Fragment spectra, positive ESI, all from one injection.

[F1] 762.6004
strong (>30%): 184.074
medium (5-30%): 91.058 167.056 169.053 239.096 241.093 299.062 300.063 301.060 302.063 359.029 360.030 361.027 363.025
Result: [M+H]+ of PC 34:0, C42H84NO8P. The spectrum may be mixed. It comes off at 753 s. CE 27.5.

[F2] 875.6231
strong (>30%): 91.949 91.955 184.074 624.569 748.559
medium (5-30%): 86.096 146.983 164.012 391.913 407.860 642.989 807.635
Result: Best ion formula, uncertain: C48H89N2NaO8P+. This ion alone may not settle the call. It comes off at 763 s. CE 27.5.
Annotated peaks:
- m/z 146.983 C2H5NaO4P+
- m/z 86.096 C5H12N+

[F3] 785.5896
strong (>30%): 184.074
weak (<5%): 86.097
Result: Best ion formula, uncertain: C42H84NNaO8P+. What was isolated is the M+1 isotope of that ion. The spectrum may be mixed. It comes off at 756 s. CE 27.5.

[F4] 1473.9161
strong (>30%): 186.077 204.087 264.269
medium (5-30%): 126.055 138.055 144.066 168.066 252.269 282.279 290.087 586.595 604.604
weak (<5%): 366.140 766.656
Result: Best ion formula, uncertain: C71H133N4O27+. It comes off at 766 s. CE 27.5.
Annotated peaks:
- m/z 366.140 C14H24NO10+
- m/z 290.087 C11H16NO8+
- m/z 282.279 C18H36NO+
- m/z 264.269 C18H34N+
- m/z 252.269 C17H34N+
- m/z 204.087 C8H14NO5+
- m/z 186.077 C8H12NO4+
- m/z 168.066 C8H10NO3+
- m/z 144.066 C6H10NO3+
- m/z 138.055 C7H8NO2+
- m/z 126.055 C6H8NO2+

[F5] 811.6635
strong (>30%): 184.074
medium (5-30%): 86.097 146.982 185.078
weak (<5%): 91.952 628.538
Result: Likely the lipid SM 42:3;O2 (C47H91N2O6P, [M+H]+). A better scan would help confirm this. The spectrum may be mixed. It comes off at 756 s. CE 27.5.
Annotated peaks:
- m/z 184.074 C5H15NO4P+
- m/z 86.097 C5H12N+

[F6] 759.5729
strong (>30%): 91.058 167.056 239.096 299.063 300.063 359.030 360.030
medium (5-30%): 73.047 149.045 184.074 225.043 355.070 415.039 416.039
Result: Reads as siloxane background ion. The spectrum may be mixed. It comes off at 753 s. CE 27.5.

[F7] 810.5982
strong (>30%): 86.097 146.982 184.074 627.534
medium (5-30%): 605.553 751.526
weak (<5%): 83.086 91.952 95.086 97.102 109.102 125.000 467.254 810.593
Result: The ion is C44H86NNaO8P+. A better scan would help confirm this. It comes off at 766 s. CE 27.5.
Annotated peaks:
- m/z 810.593 C44H86NNaO8P+ (precursor)
- m/z 751.526 C41H77NaO8P+ (C3H9N lost)
- m/z 146.982 C2H5NaO4P+
- m/z 86.097 C5H12N+

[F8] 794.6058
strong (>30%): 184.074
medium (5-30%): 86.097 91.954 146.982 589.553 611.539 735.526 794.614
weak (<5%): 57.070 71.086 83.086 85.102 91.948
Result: C46H85NO7P+; most likely C46H84NO7P as [M+H]+. No structure assigned. Class: Glycerophospholipids. A better scan would help confirm this. It comes off at 756 s. CE 27.5.
Annotated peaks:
- m/z 794.614 C46H85NO7P+ (precursor)
- m/z 611.539 C41H71O3+
- m/z 184.074 C5H15NO4P+
- m/z 86.097 C5H12N+
- m/z 57.070 C4H9+

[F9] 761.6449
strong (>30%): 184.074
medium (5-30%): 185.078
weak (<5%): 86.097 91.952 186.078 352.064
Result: [M+H]+ of SM 38:1;O2, C43H87N2O6P. What was isolated is the M+2 isotope of that ion. The spectrum may be mixed. It comes off at 764 s. CE 27.5.

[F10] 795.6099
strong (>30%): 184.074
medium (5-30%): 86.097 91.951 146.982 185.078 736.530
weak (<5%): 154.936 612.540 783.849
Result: Likely the lipid PC O-38:5 (C46H84NO7P, [M+H]+). What was isolated is the M+1 isotope of that ion. It comes off at 756 s. CE 27.5.

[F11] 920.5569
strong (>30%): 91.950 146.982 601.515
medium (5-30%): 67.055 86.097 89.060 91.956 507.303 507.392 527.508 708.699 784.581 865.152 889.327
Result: Low-mass fragments fit 89.060 C4H9O2+, 86.097 C5H12N+, 67.055 C5H7+. Often a marker: 86.097 (leucine or isoleucine immonium); isomers are possible. It comes off at 764 s. CE 27.5.

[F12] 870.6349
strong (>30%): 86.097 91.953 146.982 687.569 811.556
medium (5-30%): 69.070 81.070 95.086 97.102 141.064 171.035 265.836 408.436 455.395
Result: Tentatively the lipid PC O-42:6 (C50H90NO7P, [M+Na]+). It comes off at 759 s. CE 27.5.
Annotated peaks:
- m/z 146.982 C2H5NaO4P+
- m/z 97.102 C7H13+
- m/z 95.086 C7H11+
- m/z 86.097 C5H12N+
- m/z 81.070 C6H9+
- m/z 69.070 C5H9+

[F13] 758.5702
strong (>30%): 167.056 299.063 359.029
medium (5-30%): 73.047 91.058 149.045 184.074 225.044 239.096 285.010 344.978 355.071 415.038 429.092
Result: Reads as siloxane background ion. The spectrum may be mixed. It comes off at 753 s. CE 27.5.

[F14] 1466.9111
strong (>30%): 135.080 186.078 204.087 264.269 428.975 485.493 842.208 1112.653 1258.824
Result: Best ion formula, uncertain: C73H132N3O26+. It comes off at 756 s. CE 27.5.
Candidates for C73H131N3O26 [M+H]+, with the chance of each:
- GM2 d18:1/24:1, CCCCCCCCC=CCCCCCCCCCCCCCC(=O)NC(COC1OC(CO)C(OC2OC(CO)C(OC3OC(CO)C(O)C(O)C3NC(C)=O)C(OC3(C(=O)O)CC(O)C(NC(C)=O)C(C(O)C(O)CO)O3)C2O)C(O)C1O)C(O)C=CCCCCCCCCCCCCC 0.43
- other 0.57
Annotated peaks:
- m/z 485.493 C31H65O3+
- m/z 264.269 C18H34N+
- m/z 204.087 C8H14NO5+
- m/z 186.078 C8H12NO4+
- m/z 135.080 C7H9N3+•

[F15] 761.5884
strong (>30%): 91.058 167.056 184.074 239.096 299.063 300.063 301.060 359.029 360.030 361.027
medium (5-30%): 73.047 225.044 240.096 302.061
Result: The ion is C42H83NO8P+. What was isolated is the M+1 isotope of that ion. The spectrum may be mixed. It comes off at 754 s. CE 27.5.

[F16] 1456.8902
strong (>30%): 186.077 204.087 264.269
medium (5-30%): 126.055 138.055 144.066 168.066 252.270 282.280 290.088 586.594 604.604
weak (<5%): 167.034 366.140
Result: C71H130N3O27+; most likely C71H129N3O27 as [M+H]+. No structure assigned. Class: Sphingolipids. It comes off at 763 s. CE 27.5.
Candidates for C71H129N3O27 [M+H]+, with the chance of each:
- CCCCCCCCCCCCCC=CC(O)C(COC1OC(CO)C(OC2OC(CO)C(OC3OC(CO)C(O)C(O)C3NC(C)=O)C(OC3(C(=O)O)CC(O)C(NC(=O)CO)C(C(O)C(O)CO)O3)C2O)C(O)C1O)NC(=O)CCCCCCCCCCCCCCCCCCCCC 0.46
- other 0.54
Annotated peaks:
- m/z 290.088 C11H16NO8+
- m/z 282.280 C18H36NO+
- m/z 264.269 C18H34N+
- m/z 252.270 C17H34N+
- m/z 204.087 C8H14NO5+
- m/z 186.077 C8H12NO4+
- m/z 168.066 C8H10NO3+
- m/z 144.066 C6H10NO3+
- m/z 138.055 C7H8NO2+
- m/z 126.055 C6H8NO2+

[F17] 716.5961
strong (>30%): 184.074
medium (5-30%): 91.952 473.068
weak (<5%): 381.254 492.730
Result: Best ion formula, uncertain: C41H83NO6P+. It comes off at 759 s. CE 27.5.
Annotated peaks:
- m/z 381.254 C22H38O3P+
- m/z 184.074 C5H15NO4P+

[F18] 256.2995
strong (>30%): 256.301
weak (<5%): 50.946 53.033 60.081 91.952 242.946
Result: The ion is C17H38N+. It comes off at 762 s. CE 27.5.

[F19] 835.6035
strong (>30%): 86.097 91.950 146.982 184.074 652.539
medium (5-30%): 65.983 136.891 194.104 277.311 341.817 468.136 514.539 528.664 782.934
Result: Likely the lipid PC 40:6 (C48H84NO8P, [M+H]+). What was isolated is the M+1 isotope of that ion. It comes off at 759 s. CE 27.5.

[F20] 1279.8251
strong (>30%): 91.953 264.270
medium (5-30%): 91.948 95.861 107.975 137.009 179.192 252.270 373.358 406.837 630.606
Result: Best ion formula, uncertain: C65H119N2O22+. A better scan would help confirm this. It comes off at 761 s. CE 27.5.
Annotated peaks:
- m/z 373.358 C25H45N2+
- m/z 264.270 C18H34N+
- m/z 252.270 C17H34N+
- m/z 137.009 C3H5O6+

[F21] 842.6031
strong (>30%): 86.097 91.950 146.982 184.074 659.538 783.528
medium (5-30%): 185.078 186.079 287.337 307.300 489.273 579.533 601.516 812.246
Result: Best ion formula, uncertain: C48H86NNaO7P+. Class: Glycerophospholipids. It comes off at 764 s. CE 27.5.
Annotated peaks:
- m/z 783.528 C45H77NaO7P+ (C3H9N lost)
- m/z 146.982 C2H5NaO4P+
- m/z 86.097 C5H12N+

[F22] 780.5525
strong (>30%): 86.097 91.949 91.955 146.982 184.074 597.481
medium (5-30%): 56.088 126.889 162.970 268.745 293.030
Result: Best ion formula, uncertain: C44H79NO8P+. Much of the strong signal is not assigned to this ion. It comes off at 756 s. CE 27.5.

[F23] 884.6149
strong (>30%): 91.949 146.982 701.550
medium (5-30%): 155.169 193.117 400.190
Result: C50H88NNaO8P+; most likely C50H88NO8P as [M+Na]+. No structure assigned. Class: Glycerophospholipids. A better scan would help confirm this. It comes off at 759 s. CE 27.5.
Annotated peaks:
- m/z 146.982 C2H5NaO4P+

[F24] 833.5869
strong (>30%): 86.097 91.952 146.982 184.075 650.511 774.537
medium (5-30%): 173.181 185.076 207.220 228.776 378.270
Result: Best ion formula, uncertain: C48H83NO8P+. What was isolated is the M+1 isotope of that ion. It comes off at 761 s. CE 27.5.

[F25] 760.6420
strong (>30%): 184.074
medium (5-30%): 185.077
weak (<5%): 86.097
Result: [M+H]+ of SM 38:1;O2, C43H87N2O6P. What was isolated is the M+1 isotope of that ion. It comes off at 763 s. CE 27.5.

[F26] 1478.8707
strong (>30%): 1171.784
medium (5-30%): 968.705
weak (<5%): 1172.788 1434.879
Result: C71H129N3NaO27+; most likely C71H129N3O27 as [M+Na]+. No structure assigned. It comes off at 766 s. CE 27.5.
Candidates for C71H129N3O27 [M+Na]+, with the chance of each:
- CCCCCCCCCCCCCC=CC(O)C(COC1OC(CO)C(OC2OC(CO)C(OC3OC(CO)C(O)C(O)C3NC(C)=O)C(OC3(C(=O)O)CC(O)C(NC(=O)CO)C(C(O)C(O)CO)O3)C2O)C(O)C1O)NC(=O)CCCCCCCCCCCCCCCCCCCCC 0.46
- other 0.54

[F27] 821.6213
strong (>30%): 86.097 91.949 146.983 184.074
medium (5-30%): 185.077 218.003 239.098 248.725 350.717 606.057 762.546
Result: Tentatively the lipid PC O-40:6 (C48H86NO7P, [M+H]+). What was isolated is the M+1 isotope of that ion. It comes off at 756 s. CE 27.5.

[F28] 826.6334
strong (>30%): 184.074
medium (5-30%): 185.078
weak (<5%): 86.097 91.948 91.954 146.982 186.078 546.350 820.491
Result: C47H89NO8P+; most likely C47H88NO8P as [M+H]+. No structure assigned. Class: Glycerophospholipids. A better scan would help confirm this. It comes off at 759 s. CE 27.5.
Annotated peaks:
- m/z 184.074 C5H15NO4P+
- m/z 86.097 C5H12N+

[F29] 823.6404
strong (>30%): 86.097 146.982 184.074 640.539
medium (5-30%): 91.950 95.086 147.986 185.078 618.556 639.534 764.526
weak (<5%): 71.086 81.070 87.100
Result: Best ion formula, uncertain: C48H89NO7P+. What was isolated is the M+1 isotope of that ion. The spectrum may be mixed. It comes off at 753 s. CE 27.5.

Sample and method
Species: Mus musculus
MS platform: Thermo Q Exactive Orbitrap
Material: blood plasma
Treatment: dimethyl fumarate
Medium: high-fat diet
Sample: sample source: Plasma; diet: HFD
Study: Diet modulates the protective effects of dimethyl fumarate mediated by the immunometabolic neutrophil receptor HCA2 - Lipidomics
